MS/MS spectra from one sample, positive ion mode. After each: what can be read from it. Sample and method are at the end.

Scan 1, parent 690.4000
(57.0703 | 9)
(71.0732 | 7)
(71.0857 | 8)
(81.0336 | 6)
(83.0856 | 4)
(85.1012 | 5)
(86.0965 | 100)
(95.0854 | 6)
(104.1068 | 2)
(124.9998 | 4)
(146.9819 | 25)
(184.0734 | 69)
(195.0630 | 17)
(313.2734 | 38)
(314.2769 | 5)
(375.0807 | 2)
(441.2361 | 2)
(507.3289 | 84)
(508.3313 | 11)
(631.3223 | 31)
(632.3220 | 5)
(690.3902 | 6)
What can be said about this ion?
Small ions: 95.0854 C7H11+, 86.0965 C5H12N+, 81.0336 C5H5O+, 71.0857 C5H11+, 57.0703 C4H9+. Eluted at 388 s.

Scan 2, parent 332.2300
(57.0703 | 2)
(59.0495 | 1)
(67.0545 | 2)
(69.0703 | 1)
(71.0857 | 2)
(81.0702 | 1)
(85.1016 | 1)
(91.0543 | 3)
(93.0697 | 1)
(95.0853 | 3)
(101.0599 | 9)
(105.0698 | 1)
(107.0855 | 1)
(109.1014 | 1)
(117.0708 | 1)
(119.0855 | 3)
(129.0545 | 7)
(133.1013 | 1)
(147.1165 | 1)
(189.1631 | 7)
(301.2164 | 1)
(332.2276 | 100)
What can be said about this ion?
Small ions: 147.1165 C11H15+, 133.1013 C10H13+, 129.0545 C6H9O3+, 119.0855 C9H11+, 109.1014 C8H13+, 107.0855 C8H11+, 105.0698 C8H9+, 101.0599 C5H9O2+, 95.0853 C7H11+, 93.0697 C7H9+, 91.0543 C7H7+, 85.1016 C6H13+, 81.0702 C6H9+, 71.0857 C5H11+, 69.0703 C5H9+, 67.0545 C5H7+, 59.0495 C3H7O+, 57.0703 C4H9+. Commonly read as 91.0543 (benzyl or tropylium), though other structures fit. Eluted at 465 s.

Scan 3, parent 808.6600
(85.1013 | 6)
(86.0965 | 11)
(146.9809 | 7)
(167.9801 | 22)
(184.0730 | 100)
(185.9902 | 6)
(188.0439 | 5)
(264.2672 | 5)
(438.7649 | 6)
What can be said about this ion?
Small ions: 86.0965 C5H12N+, 85.1013 C6H13+. Eluted at 525 s.

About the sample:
Source: Mus musculus
Mass spectrometer: Q Exactive
Preparation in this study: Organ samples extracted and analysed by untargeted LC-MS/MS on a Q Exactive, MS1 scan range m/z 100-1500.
Sex: female
Study: ABX 3D Mouse Plates 22-28
Tags: 3DMouse
